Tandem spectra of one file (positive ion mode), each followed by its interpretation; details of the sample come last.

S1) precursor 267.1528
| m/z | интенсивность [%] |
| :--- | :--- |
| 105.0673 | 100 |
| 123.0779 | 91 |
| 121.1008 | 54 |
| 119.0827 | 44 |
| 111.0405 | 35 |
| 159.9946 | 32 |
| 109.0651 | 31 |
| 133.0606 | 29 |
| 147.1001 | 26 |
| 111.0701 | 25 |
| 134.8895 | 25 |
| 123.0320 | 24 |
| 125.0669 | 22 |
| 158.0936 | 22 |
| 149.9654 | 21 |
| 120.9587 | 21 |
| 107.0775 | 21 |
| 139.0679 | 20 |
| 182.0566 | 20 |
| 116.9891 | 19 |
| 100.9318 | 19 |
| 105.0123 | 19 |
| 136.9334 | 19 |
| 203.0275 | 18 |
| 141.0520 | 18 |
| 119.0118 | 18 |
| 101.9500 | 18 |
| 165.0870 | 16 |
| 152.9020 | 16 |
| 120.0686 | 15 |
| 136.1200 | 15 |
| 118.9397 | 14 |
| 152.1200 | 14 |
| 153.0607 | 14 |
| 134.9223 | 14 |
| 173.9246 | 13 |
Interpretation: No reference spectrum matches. No formula scored well. By mass alone: 121.1008 C9H13+, 109.0651 C7H9O+. RT 815 s.

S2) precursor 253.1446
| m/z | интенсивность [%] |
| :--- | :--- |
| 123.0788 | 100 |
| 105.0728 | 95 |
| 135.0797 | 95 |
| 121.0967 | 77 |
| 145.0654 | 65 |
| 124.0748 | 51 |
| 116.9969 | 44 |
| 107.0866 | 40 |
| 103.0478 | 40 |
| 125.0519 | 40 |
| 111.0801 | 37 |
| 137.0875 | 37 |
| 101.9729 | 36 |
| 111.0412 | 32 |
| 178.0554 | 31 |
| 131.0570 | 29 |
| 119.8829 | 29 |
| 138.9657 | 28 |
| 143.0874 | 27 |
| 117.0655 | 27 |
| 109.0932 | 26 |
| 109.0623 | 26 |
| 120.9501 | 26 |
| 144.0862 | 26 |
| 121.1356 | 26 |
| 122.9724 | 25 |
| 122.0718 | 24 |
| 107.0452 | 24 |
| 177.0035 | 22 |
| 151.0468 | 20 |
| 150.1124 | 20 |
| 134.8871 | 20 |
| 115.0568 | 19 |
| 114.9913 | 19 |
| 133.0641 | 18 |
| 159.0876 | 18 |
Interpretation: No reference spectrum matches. No formula scored well. Neutral losses: C6H10O4 to 107.0866. By mass alone: 122.0718 C6H8N3+, 111.0801 C7H11O+. RT 853 s.

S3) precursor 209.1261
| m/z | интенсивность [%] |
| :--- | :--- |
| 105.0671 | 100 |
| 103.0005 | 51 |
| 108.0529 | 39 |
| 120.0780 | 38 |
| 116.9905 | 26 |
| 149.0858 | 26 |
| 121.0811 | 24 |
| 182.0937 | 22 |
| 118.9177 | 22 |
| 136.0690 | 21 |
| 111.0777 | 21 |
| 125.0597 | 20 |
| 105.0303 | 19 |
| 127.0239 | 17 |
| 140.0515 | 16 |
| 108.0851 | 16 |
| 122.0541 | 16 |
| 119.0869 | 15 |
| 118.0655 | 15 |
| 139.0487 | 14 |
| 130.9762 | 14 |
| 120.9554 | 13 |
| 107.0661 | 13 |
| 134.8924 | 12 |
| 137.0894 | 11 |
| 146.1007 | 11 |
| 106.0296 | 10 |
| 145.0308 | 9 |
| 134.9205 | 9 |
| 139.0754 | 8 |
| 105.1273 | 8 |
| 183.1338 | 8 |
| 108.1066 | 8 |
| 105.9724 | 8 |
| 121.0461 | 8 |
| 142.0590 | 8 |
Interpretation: Possibly a dimer of the ion at 105.0671. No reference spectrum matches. No formula scored well. RT 864 s.

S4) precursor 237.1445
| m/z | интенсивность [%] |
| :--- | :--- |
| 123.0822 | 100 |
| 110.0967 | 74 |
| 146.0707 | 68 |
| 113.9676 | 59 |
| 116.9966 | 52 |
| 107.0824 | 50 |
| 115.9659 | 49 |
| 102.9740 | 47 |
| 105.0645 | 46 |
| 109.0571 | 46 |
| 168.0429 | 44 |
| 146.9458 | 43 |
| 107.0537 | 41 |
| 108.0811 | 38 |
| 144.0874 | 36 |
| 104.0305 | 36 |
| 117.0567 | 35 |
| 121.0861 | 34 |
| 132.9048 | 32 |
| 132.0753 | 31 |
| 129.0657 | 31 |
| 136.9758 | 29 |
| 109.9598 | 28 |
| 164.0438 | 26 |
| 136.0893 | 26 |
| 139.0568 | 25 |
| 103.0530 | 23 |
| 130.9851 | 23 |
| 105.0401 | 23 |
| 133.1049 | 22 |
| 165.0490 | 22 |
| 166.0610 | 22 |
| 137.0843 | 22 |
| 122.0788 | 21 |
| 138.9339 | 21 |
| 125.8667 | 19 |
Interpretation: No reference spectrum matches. No formula scored well. By mass alone: 121.0861 C5H13O3+. RT 859 s.

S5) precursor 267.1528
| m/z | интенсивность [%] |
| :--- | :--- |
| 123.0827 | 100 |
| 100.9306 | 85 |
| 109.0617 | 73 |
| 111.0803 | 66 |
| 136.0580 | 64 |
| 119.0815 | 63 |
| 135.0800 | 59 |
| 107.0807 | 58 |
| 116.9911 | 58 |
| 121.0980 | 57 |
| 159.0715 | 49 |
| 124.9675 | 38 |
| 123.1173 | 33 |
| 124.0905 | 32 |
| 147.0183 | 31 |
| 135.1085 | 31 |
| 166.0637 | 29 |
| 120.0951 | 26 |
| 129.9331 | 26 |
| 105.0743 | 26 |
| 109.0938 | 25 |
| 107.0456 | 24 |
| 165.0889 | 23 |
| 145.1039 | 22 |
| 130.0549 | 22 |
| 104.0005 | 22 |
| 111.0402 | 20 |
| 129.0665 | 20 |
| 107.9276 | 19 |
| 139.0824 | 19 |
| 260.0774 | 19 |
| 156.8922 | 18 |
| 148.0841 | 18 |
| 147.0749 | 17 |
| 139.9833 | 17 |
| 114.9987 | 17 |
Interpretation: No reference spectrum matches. No formula scored well. By mass alone: 135.0800 C9H11O+, 123.1173 C9H15+, 111.0803 C7H11O+. RT 886 s.

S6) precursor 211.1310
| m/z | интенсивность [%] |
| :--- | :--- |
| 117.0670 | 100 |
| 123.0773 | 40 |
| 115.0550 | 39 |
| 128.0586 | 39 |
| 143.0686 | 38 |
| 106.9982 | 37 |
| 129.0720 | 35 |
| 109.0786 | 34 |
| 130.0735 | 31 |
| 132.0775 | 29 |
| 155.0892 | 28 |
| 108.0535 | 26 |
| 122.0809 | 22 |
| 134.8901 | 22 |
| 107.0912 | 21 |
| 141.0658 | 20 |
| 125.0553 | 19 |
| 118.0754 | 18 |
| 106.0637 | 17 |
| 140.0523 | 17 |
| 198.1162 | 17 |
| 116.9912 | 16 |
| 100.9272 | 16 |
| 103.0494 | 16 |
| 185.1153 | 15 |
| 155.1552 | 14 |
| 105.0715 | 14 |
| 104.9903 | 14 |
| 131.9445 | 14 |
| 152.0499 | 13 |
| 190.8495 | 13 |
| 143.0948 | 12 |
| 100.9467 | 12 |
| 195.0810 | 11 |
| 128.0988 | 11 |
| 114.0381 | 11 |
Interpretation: Ion formula probably C10H20NaO3+. Much of the strong signal is not assigned to this ion. RT 900 s.

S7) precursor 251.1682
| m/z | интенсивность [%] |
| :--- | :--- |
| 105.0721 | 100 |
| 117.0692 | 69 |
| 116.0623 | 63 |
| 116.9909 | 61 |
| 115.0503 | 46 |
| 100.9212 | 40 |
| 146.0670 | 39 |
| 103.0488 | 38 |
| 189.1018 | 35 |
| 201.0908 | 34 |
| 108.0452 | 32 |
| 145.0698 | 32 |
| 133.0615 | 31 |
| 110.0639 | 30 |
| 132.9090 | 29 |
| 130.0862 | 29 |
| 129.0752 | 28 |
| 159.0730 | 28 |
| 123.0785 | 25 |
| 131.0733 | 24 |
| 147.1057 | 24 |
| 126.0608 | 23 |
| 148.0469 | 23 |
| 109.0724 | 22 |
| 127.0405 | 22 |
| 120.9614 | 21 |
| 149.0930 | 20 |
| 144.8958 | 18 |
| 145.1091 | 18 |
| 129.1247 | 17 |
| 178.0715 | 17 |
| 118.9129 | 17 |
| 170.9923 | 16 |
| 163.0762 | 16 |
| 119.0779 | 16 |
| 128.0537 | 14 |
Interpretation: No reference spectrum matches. No formula scored well. RT 882 s.

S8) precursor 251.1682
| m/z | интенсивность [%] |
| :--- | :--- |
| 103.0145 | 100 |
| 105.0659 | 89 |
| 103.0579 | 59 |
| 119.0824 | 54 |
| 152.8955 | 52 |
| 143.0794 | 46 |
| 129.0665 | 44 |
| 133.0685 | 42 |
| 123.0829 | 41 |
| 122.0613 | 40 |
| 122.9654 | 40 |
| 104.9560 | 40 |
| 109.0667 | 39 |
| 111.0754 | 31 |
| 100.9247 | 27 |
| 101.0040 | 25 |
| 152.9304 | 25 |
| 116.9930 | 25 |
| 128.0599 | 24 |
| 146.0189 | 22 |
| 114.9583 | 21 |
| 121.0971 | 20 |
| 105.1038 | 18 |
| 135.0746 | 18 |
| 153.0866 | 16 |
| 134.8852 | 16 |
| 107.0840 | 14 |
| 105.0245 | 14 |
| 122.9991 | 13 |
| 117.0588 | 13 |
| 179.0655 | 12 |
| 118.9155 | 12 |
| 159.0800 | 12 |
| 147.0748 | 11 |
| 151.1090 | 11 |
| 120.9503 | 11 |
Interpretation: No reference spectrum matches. No formula scored well. RT 856 s.

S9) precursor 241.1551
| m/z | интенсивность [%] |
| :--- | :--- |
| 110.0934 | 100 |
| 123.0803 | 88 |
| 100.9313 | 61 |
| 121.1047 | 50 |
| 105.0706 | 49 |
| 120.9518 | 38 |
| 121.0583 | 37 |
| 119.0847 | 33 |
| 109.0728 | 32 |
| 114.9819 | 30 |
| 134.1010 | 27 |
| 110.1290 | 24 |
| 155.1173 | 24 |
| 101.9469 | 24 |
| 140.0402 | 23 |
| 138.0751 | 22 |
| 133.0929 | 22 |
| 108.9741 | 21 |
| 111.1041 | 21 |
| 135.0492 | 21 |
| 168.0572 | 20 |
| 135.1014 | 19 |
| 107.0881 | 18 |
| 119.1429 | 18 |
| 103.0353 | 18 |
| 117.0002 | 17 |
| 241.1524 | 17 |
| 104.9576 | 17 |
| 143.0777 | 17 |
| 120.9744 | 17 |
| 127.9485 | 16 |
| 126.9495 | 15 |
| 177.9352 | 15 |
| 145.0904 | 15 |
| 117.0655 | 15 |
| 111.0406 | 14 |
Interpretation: Ion formula probably C12H21N2O3+. Much of the strong signal is not assigned to this ion. RT 851 s.

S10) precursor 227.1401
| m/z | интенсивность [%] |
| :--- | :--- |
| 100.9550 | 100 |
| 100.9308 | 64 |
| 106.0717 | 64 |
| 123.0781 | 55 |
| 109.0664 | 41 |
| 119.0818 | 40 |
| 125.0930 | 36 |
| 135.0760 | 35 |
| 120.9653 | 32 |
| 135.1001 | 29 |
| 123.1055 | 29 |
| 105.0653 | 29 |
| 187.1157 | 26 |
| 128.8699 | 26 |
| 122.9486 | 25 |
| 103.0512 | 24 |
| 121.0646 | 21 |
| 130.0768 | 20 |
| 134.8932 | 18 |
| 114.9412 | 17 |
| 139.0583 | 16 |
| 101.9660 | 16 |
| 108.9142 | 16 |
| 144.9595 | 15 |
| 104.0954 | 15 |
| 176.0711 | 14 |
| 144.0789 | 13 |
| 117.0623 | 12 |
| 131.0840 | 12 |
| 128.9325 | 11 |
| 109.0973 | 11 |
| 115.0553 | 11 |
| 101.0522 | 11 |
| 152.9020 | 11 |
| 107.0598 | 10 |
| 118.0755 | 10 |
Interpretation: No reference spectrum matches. No formula scored well. By mass alone: 121.0646 C8H9O+, 119.0818 C4H11N2O2+. RT 843 s.

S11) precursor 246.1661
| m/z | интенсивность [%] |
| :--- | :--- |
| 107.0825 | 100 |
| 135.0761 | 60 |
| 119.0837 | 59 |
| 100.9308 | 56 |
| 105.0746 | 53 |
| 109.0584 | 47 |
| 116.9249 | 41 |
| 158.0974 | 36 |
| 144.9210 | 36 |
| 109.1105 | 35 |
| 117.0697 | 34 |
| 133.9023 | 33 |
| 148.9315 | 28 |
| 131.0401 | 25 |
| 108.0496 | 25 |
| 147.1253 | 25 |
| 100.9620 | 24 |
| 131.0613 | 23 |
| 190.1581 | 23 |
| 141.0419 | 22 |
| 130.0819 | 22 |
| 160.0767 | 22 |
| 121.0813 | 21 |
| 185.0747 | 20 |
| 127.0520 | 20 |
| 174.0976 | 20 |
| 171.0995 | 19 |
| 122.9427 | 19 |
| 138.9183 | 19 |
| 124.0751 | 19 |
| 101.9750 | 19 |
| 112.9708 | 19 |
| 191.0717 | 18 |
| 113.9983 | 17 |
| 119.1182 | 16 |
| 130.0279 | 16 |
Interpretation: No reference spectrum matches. No formula scored well. RT 857 s.

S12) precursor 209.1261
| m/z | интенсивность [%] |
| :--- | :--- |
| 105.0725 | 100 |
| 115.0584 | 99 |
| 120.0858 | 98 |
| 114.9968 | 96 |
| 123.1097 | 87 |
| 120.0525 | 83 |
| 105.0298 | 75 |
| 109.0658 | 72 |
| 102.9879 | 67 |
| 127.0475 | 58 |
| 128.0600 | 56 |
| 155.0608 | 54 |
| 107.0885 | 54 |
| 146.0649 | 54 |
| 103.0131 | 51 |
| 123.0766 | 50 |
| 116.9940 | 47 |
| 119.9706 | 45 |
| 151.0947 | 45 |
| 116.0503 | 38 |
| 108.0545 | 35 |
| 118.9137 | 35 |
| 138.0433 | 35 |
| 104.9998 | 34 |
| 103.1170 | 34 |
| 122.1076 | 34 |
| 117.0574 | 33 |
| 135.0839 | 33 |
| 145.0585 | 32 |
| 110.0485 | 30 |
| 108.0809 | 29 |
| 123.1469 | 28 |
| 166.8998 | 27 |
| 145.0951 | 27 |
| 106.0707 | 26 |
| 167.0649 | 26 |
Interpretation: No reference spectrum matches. No formula scored well. RT 844 s.

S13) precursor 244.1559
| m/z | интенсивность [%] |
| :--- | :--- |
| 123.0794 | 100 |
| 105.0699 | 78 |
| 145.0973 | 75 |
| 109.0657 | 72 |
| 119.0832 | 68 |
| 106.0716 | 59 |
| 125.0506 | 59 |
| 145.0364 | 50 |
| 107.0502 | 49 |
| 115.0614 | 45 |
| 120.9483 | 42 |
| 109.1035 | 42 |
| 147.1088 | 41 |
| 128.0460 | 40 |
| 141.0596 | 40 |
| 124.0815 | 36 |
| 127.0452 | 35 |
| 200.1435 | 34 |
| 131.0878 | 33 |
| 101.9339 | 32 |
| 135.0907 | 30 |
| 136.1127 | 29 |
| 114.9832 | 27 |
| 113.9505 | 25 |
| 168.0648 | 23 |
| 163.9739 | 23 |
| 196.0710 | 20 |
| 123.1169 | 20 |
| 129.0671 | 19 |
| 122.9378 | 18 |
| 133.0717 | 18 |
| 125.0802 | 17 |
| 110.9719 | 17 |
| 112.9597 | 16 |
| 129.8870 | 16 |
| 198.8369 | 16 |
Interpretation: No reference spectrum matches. No formula scored well. By mass alone: 136.1127 C9H14N+, 123.1169 C9H15+. RT 830 s.

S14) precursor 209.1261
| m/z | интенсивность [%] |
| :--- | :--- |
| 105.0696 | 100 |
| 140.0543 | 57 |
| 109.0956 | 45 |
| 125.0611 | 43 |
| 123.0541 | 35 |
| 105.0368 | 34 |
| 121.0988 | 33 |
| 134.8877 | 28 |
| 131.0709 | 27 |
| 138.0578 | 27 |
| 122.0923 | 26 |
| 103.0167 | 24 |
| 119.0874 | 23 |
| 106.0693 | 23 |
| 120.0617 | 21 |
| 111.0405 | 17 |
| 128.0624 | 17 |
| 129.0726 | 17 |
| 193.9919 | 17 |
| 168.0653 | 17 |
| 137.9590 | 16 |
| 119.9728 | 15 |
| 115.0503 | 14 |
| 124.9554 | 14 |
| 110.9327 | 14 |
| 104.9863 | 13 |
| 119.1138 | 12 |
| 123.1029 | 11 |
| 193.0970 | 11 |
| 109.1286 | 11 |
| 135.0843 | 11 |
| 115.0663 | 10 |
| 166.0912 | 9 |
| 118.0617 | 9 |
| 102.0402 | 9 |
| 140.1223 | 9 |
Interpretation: Possibly a dimer of the ion at 105.0696. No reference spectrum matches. No formula scored well. By mass alone: 115.0503 C4H7N2O2+. RT 832 s.

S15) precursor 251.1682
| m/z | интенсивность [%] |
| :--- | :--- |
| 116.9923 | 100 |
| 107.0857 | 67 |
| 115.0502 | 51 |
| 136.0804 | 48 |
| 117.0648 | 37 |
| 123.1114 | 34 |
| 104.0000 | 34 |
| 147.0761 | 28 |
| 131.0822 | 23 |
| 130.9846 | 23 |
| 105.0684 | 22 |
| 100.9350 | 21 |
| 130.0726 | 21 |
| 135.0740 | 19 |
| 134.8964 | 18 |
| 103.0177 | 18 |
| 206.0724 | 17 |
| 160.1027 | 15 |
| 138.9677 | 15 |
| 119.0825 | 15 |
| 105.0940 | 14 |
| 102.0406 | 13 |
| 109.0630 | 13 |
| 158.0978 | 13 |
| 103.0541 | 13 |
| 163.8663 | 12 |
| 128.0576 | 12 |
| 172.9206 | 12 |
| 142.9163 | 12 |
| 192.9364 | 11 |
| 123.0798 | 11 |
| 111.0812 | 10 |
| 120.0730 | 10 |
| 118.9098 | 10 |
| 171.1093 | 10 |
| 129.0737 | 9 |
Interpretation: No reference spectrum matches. No formula scored well. RT 811 s.

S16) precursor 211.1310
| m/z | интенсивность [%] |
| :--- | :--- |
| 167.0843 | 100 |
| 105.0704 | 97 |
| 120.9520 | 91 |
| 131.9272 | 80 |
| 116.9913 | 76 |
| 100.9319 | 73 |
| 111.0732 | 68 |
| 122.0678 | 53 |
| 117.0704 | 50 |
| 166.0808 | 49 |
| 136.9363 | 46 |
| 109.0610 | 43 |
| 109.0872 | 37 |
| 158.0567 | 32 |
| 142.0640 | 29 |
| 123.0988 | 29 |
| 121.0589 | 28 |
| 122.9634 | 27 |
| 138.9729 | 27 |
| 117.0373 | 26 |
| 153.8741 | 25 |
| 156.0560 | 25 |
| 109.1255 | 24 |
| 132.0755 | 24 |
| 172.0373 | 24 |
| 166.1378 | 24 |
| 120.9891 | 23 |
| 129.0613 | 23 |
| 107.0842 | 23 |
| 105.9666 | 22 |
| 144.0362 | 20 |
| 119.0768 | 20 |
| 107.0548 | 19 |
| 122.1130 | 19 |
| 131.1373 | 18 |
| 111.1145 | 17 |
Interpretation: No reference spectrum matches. No formula scored well. RT 873 s.

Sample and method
Listed for the study as a whole: rat, mouse
Acquired on: 6530 QTOF/MS
Preparation in this study: Plasma samples from orally dosed animals analysed by LC-MS/MS on an Agilent 6530 QTOF.
Material: plasma
Time: 1 h
Title: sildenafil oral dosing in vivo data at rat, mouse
